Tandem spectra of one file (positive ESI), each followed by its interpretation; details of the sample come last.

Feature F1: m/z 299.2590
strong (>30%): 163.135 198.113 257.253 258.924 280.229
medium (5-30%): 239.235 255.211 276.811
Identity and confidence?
Tentative composition C18H35O3+. A better scan would help confirm this. Some main peaks are unassigned, so the spectrum may be mixed. Retention time: 6.6 min.

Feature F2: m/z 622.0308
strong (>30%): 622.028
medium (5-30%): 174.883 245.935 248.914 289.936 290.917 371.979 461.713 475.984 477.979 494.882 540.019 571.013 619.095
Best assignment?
No formula scored well. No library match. Retention time: 7.5 min.

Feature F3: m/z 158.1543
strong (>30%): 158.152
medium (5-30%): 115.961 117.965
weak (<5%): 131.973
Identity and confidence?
Tentative composition C9H20NO+. A better scan would help confirm this. Retention time: 9.2 min.

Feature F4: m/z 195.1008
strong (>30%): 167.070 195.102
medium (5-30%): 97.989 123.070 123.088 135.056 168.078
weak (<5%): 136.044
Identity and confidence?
Tentative composition C11H15O3+. Retention time: 5.2 min.
Peak assignments: 167.070: C9H11O3+ (C2H4 lost); 195.102: C11H15O3+ (precursor)

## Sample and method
Instrument: maXis
Run type: blank
Data set: skin swabs
Keywords: skin swabs, lesions
